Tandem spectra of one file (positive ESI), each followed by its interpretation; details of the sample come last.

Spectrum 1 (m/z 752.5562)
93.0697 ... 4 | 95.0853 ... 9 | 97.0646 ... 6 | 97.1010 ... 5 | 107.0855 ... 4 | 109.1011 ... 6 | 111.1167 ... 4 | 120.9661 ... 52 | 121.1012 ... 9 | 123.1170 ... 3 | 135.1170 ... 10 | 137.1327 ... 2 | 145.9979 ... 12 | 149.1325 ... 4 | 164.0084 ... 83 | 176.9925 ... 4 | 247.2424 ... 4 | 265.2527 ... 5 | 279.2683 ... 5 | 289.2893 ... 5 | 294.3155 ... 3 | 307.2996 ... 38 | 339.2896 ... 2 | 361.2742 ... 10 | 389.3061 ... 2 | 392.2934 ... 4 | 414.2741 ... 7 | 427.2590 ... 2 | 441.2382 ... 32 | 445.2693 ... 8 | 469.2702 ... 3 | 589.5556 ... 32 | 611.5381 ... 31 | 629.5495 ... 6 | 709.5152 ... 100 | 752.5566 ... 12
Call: Probably PE O-36:2, C41H80NO7P, as [M+Na]+. Another ion of the same compound would help confirm this. (p = 0.78). Retention time: 60.9 min.

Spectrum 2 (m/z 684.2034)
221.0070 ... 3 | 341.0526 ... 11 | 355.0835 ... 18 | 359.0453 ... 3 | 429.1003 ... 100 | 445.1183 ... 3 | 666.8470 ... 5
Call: Reads as siloxane background ion. This scan alone may not settle the call. (p = 0.93). Retention time: 60.9 min.

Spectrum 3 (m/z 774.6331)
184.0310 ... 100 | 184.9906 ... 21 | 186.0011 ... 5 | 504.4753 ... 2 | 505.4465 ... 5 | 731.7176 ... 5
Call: Ion formula probably C44H89NO7P+. Another ion of the same compound would help confirm this. (p = 0.60). Retention time: 61.0 min.

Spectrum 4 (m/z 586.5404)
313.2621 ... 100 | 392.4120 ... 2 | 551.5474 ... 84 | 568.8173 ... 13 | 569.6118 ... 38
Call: Ion formula probably C35H72NO5+. Some main peaks are unassigned, so the spectrum may be mixed. Retention time: 61.0 min.

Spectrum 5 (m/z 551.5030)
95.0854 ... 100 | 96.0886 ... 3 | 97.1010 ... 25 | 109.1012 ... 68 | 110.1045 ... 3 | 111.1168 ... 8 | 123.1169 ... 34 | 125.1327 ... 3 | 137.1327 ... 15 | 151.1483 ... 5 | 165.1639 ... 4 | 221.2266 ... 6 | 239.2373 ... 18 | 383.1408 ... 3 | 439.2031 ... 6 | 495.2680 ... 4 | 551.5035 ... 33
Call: Fragments: 123.1169 C9H15+, 109.1012 C8H13+, 97.1010 C7H13+, 95.0854 C7H11+. Ion formula C35H67O4+; adduct and structure open. Class: Glycerolipids. (p = 1.00). Retention time: 61.0 min.

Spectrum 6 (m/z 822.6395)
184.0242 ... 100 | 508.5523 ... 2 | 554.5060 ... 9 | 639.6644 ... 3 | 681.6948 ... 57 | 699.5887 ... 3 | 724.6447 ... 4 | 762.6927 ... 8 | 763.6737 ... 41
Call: Ion formula probably C48H89NO7P+. This scan alone may not settle the call. Retention time: 61.1 min.

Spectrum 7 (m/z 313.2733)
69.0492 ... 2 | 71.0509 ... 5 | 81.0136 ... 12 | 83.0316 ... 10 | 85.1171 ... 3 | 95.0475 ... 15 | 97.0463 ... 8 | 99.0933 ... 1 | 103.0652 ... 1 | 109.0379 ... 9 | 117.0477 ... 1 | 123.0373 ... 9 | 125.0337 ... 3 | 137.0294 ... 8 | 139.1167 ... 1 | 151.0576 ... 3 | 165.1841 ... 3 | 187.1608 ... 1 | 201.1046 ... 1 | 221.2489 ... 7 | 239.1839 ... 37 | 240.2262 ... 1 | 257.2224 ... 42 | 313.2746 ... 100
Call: Ion formula C19H37O3+; adduct and structure open. This scan alone may not settle the call. Retention time: 61.1 min.

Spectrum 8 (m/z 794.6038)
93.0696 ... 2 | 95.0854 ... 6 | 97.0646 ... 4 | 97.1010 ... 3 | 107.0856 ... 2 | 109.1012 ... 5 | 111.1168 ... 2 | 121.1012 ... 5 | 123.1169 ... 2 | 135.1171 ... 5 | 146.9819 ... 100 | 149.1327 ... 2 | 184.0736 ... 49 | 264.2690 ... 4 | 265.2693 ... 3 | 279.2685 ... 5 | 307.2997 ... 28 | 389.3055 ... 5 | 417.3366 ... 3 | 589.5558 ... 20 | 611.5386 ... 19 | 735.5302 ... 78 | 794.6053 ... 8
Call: Fragments: 735.5302 C41H77NaO7P+, 307.2997 C21H39O+, 146.9819 C2H5NaO4P+. Tentatively the lipid PC O-36:2 (C44H86NO7P, [M+Na]+). (p = 0.66). Retention time: 61.1 min.

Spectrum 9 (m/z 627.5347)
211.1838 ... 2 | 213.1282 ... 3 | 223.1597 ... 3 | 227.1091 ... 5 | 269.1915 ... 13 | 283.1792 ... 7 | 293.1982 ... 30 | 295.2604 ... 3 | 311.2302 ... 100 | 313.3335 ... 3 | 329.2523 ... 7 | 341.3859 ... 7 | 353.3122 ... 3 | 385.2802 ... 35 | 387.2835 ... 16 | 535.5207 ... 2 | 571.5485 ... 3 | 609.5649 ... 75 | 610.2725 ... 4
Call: Ion formula probably C41H71O4+. Some main peaks are unassigned, so the spectrum may be mixed. Retention time: 61.1 min.

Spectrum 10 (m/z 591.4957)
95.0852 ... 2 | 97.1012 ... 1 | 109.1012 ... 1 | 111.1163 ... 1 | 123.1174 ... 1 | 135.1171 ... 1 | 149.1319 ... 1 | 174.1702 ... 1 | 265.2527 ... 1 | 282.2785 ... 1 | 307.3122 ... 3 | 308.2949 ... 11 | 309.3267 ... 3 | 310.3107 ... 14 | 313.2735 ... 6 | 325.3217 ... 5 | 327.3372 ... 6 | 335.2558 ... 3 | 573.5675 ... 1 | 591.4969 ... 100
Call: Main product ions: 335.2558 C19H36NaO3+, 313.2735 C19H37O3+, 135.1171 C10H15+, 109.1012 C8H13+, 97.1012 C7H13+, 95.0852 C7H11+. Ion formula probably C35H68NaO5+. Retention time: 61.1 min.

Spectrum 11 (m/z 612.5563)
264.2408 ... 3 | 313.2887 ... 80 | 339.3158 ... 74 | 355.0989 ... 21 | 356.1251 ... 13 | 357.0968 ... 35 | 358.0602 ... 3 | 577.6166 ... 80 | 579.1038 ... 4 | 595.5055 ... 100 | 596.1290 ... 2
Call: Ion formula probably C37H74NO5+. Some main peaks are unassigned, so the spectrum may be mixed. Retention time: 61.2 min.

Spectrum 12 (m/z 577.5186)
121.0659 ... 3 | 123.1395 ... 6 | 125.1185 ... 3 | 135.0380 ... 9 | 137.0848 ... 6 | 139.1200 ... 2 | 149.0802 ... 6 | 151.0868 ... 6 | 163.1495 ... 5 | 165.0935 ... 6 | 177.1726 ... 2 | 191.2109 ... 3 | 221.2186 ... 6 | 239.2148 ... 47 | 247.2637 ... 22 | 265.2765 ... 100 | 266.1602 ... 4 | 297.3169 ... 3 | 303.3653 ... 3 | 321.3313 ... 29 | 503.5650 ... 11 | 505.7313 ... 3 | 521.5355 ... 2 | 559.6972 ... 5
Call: Ion formula C37H69O4+; adduct and structure open. This scan alone may not settle the call. Retention time: 61.3 min.

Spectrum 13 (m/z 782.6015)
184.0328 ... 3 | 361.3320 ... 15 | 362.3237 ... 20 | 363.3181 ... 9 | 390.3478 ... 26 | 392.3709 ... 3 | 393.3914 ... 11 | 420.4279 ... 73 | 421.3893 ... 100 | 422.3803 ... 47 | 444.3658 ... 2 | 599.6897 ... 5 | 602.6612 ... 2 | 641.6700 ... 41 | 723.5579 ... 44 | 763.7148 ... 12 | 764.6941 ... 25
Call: Ion formula probably C45H85NO7P+. This scan alone may not settle the call. Retention time: 61.3 min.

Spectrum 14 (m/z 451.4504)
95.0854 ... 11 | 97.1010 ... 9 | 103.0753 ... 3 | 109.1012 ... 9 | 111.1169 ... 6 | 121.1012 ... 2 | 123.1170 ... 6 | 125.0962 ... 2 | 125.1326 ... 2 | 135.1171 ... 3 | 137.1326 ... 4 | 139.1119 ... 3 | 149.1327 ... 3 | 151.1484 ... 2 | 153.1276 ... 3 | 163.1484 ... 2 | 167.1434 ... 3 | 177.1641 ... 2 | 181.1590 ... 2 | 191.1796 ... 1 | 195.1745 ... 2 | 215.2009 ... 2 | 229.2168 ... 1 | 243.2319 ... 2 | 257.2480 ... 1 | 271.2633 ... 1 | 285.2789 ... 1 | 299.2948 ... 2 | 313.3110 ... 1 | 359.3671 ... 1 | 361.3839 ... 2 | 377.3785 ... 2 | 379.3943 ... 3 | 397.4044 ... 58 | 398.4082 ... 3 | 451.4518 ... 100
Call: Candidate ion formulas, none certain: C30H59O2+ (score 0.89, explains 96%). Assuming C30H59O2+: peaks explained: 397.4044 C26H53O2+, 95.0854 C7H11+. Retention time: 61.3 min.

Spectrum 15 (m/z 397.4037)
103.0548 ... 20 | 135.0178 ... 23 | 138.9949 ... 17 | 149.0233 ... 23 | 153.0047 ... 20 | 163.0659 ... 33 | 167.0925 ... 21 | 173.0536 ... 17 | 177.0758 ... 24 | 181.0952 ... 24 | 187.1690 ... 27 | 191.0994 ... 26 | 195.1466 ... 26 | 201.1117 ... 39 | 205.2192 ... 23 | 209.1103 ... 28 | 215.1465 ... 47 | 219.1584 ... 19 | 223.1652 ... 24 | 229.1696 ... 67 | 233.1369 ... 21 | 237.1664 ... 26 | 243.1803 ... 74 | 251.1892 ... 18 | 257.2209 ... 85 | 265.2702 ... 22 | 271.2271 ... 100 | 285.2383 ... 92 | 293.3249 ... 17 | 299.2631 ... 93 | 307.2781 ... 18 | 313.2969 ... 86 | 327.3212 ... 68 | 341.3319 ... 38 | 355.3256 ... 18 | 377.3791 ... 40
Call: Ion formula probably C26H53O2+. Some main peaks are unassigned, so the spectrum may be mixed. Retention time: 61.4 min.

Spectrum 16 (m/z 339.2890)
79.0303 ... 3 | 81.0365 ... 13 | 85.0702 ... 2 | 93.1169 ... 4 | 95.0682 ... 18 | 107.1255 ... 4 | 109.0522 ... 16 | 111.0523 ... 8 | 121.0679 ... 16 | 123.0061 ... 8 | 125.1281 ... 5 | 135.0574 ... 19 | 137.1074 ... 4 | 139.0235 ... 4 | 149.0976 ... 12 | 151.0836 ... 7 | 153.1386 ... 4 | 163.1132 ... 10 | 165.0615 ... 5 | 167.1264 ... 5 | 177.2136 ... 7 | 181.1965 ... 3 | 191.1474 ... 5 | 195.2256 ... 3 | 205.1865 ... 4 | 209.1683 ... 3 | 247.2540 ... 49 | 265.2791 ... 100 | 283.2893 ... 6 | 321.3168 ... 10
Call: Ion formula probably C21H39O3+. This scan alone may not settle the call. Some main peaks are unassigned, so the spectrum may be mixed. Retention time: 61.4 min.

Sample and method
Organism: Homo sapiens
Acquired on: LTQ Orbitrap Velos
This injection: time: 3 hours; treatment: MERS-CoV expressing RFP infection; method: lipidomics, positive mode; material: Calu-3 2B4 cells
Project: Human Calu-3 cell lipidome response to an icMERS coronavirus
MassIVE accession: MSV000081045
